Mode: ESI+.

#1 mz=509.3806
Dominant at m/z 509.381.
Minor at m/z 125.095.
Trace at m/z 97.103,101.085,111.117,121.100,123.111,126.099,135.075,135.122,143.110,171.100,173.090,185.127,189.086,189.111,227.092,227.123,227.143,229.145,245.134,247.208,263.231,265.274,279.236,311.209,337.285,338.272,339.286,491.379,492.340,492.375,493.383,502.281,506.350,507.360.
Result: Ion formula probably C30H53O6+. Retention time: 7.9 min.

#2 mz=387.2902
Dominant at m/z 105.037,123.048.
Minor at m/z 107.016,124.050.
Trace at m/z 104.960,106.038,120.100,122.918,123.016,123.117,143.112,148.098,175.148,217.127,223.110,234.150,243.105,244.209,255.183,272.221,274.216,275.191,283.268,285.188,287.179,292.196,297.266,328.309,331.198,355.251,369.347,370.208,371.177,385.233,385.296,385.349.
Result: Ranked ion formulas (unconfirmed): C22H43O3S+ (score 0.13, explains 53%). Small ions: 123.117 C9H15+. Retention time: 7.7 min.

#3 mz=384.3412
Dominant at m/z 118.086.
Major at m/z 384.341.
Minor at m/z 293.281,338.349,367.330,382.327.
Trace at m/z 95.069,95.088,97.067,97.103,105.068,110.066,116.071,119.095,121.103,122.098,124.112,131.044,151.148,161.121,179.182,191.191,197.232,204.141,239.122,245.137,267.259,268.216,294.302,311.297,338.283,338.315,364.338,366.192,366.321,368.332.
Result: Mass differences fit C3H9NO2 to 293.281. Small ions: 118.086 C5H12NO2+, 116.071 C5H10NO2+. Retention time: 7.9 min.

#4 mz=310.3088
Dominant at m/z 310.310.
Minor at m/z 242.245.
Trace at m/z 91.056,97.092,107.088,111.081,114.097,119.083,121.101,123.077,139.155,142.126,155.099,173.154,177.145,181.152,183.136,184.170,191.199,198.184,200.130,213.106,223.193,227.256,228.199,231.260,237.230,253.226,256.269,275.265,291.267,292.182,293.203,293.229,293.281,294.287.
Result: Ion formula probably C20H40NO+. A better scan would help confirm this. Retention time: 7.9 min.

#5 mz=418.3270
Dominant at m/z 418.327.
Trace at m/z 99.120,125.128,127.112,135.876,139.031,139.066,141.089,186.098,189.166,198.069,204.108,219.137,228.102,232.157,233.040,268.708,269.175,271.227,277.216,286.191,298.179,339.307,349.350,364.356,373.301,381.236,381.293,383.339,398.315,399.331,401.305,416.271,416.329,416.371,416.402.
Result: The ion is C24H45NNaO3+. This ion alone may not settle the call. Retention time: 7.7 min.

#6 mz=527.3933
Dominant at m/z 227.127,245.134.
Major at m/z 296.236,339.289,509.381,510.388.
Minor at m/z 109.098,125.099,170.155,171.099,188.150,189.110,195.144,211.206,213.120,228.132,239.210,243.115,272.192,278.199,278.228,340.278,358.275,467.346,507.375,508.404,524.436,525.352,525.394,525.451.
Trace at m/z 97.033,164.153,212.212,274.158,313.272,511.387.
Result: Ion formula probably C30H55O7+. Retention time: 7.9 min.
Peaks:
  m/z 509.381 C30H53O6+ (H2O lost)
  m/z 339.289 C21H39O3+
  m/z 313.272 C19H37O3+
  m/z 245.134 C19H17+
  m/z 227.127 C12H19O4+
  m/z 211.206 C14H27O+

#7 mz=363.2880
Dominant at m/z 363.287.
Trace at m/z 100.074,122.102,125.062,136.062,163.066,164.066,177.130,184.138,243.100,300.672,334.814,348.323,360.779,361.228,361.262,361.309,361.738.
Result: The ion is C21H40NaO3+. This ion alone may not settle the call. Retention time: 8.0 min.

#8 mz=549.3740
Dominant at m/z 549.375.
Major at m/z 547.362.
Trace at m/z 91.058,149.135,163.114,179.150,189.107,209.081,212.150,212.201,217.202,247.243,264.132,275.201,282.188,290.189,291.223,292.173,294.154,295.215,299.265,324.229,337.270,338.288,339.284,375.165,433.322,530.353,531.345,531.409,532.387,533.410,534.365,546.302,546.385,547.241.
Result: The ion is C30H54NaO7+. This ion alone may not settle the call. Retention time: 7.8 min.

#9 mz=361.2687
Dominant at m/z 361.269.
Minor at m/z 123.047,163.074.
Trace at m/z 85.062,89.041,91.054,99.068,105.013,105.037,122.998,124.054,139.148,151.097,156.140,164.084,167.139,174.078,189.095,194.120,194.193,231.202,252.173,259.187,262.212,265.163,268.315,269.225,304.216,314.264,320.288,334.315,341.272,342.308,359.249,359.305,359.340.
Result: Small ions: 156.140 C9H18NO+, 139.148 C10H19+. Retention time: 7.6 min.

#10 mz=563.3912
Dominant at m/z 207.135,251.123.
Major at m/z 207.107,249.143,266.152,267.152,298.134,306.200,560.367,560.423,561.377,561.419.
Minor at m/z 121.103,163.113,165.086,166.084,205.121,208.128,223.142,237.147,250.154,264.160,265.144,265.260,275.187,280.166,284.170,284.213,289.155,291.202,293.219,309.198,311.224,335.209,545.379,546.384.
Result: Mass differences fit H2O to 545.379. Small ions: 121.103 C9H13+. Retention time: 7.9 min.

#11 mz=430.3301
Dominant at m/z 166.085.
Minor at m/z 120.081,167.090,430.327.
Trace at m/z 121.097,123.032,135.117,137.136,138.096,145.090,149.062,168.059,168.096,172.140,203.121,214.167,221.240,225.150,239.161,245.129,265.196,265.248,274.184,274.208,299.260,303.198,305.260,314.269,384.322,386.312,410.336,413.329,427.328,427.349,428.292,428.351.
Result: Tentatively the lipid FA 18:1 amide of phenylalanine (C27H43NO3, [M+H]+). Estimated probability 0.55. Retention time: 7.6 min.
Peaks:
  m/z 430.327 C27H44NO3+ (precursor)
  m/z 166.085 C9H12NO2+
  m/z 120.081 C8H10N+

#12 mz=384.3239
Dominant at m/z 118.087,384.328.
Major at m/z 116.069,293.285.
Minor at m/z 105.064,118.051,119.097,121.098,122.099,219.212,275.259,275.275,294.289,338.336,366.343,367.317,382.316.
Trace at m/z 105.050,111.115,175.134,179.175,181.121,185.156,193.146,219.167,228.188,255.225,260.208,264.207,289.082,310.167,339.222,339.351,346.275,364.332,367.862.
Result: Ion formula probably C26H42NO+. A better scan would help confirm this. Some main peaks are unassigned, so the spectrum may be mixed. Retention time: 7.9 min.

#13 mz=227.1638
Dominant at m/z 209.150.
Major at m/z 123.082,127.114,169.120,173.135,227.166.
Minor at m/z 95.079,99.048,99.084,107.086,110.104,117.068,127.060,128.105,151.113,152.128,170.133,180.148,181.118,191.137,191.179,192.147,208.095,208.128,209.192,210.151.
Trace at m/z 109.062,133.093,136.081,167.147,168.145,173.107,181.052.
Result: Ion formula probably C13H23O3+. Retention time: 7.7 min.

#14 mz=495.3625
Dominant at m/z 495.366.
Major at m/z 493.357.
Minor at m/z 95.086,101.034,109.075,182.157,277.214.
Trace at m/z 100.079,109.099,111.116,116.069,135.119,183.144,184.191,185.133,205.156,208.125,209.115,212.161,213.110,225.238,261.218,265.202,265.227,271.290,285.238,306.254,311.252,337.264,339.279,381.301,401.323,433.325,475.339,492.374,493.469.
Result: Small ions: 116.069 C5H10NO2+, 111.116 C8H15+, 95.086 C7H11+. Retention time: 7.8 min.

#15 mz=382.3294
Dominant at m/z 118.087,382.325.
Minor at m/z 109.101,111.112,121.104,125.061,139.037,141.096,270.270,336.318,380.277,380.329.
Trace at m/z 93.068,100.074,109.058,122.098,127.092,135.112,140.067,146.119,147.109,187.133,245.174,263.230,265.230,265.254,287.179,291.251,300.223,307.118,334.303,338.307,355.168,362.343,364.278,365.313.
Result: Ranked ion formulas (unconfirmed): C23H44NO3+ (score 0.16, explains 29%). Small ions: 146.119 C7H16NO2+, 122.098 C8H12N+, 118.087 C5H12NO2+. Retention time: 7.6 min.

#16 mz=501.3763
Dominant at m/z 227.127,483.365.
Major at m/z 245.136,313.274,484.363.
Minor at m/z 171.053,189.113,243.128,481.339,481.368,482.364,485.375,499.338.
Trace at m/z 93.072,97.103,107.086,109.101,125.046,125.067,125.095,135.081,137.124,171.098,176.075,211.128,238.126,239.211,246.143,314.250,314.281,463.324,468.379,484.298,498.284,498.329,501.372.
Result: Ion formula probably C28H53O7+. Retention time: 7.8 min.
Peaks:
  m/z 483.365 C28H51O6+ (H2O lost)
  m/z 313.274 C19H37O3+
  m/z 245.136 C12H21O5+
  m/z 227.127 C12H19O4+
  m/z 189.113 C9H17O4+
  m/z 135.081 C9H11O+
  m/z 125.095 C8H13O+
  m/z 125.046 C3H9O5+
  m/z 109.101 C8H13+
  m/z 107.086 C8H11+

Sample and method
Source given for the study: environmental samples
Mass spectrometer: maXis
Method: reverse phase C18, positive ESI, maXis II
Material: soil swab near human cadaver
Setting: semi-arid steppe facility
Treatment: cadaver decomposition
Data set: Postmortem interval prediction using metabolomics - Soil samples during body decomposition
